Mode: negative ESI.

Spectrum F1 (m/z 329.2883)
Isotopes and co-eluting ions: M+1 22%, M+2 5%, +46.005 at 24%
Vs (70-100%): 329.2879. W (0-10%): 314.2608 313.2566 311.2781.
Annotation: Tentative composition C20H41OS-. This scan alone may not settle the call. Estimated probability 0.79. tR 9.0 min.

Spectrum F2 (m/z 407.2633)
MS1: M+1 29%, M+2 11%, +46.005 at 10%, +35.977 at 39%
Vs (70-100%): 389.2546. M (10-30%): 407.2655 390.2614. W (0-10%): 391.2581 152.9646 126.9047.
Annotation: Tentative composition C20H39O8-. This scan alone may not settle the call. Estimated probability 0.79. tR 9.0 min.

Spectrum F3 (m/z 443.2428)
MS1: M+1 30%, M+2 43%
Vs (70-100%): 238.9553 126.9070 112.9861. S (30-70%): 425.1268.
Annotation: Tentative composition C20H40ClO8-. This ion alone may not settle the call. Much of the strong signal is not assigned to this ion. tR 9.0 min.

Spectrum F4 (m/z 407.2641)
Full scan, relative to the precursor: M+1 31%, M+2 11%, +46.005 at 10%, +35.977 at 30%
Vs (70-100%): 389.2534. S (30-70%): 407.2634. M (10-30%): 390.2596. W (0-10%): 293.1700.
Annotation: Tentative composition C20H39O8-. This scan alone may not settle the call. Estimated probability 0.82. tR 8.8 min.

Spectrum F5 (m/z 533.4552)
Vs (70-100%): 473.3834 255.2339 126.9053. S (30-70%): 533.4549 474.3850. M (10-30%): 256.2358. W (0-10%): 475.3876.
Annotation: Ion formula C32H62NaO4-; adduct and structure open. This ion alone may not settle the call. Much of the strong signal is not assigned to this ion. The spectrum may be mixed. tR 9.0 min.

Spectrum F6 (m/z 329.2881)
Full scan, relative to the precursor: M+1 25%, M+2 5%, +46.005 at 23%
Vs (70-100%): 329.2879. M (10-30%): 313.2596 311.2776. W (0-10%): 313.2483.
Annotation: Tentative composition C20H41OS-. This scan alone may not settle the call. tR 8.8 min.

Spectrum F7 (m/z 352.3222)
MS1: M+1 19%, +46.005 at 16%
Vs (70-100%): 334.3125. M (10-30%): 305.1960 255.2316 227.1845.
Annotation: C22H42NO2-; most likely C22H43NO2 as [M-H]-. No structure assigned. Estimated probability 0.89. tR 8.8 min.
Ranked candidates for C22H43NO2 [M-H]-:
4-[[(Z)-octadec-9-enyl]amino]butanoic acid, CCCCCCCCC=CCCCCCCCCNCCCC(=O)O 0.10
22-aminodocos-13-enoic acid, NCCCCCCCCC=CCCCCCCCCCCCC(=O)O 0.06
NCC1(CC(=O)O)CCCCCCCCCCCCCCCCCC1 (in silico) 0.03
other 0.81

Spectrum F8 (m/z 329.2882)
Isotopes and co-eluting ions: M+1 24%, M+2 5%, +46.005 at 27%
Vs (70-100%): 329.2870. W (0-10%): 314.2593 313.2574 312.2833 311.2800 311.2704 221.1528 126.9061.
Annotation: Tentative composition C20H41OS-. This scan alone may not settle the call. tR 9.0 min.

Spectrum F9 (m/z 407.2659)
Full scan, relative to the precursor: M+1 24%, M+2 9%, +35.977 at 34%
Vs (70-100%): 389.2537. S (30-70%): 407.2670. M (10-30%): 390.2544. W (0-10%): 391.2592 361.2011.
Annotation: Tentative composition C20H39O8-. This scan alone may not settle the call. Estimated probability 0.79. tR 8.9 min.

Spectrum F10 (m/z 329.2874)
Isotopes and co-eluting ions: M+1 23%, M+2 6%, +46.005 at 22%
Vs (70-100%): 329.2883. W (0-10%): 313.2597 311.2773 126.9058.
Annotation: Tentative composition C20H41OS-. This scan alone may not settle the call. tR 8.8 min.

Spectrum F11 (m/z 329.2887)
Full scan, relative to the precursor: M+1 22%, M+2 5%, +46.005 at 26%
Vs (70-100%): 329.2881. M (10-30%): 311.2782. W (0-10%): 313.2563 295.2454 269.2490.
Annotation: Tentative composition C20H41OS-. This scan alone may not settle the call. Estimated probability 0.79. tR 8.9 min.

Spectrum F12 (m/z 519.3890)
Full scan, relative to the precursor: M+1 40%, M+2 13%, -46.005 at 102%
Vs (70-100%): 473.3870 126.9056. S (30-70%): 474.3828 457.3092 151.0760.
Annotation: Ion formula C28H55O8-; adduct and structure open. This scan alone may not settle the call. Much of the strong signal is not assigned to this ion. tR 9.0 min.

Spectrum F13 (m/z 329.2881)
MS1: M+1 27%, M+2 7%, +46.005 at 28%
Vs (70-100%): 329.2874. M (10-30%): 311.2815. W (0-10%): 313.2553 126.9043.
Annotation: Tentative composition C20H41OS-. This scan alone may not settle the call. tR 8.9 min.

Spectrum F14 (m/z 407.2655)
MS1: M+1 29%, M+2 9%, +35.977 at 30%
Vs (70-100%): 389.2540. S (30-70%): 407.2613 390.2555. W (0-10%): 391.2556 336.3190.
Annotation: Tentative composition C20H39O8-. This scan alone may not settle the call. Estimated probability 0.82. tR 8.8 min.

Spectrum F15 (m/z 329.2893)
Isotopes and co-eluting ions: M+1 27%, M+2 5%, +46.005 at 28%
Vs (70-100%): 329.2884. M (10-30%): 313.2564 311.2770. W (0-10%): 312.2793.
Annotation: Tentative composition C20H41OS-. This scan alone may not settle the call. Estimated probability 0.79. tR 8.9 min.

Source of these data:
Source: Asparagopsis taxiformis
Instrument: Bruker timsTOF
Preparation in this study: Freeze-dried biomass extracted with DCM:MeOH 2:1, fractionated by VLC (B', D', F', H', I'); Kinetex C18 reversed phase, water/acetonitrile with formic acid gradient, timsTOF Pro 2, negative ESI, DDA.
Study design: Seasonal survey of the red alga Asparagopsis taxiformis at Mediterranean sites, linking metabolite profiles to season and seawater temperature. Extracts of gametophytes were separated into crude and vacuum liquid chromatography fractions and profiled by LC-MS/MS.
Sample metadata: time: Fall; material: gametophyte thalli; sampling year: 2021
Title: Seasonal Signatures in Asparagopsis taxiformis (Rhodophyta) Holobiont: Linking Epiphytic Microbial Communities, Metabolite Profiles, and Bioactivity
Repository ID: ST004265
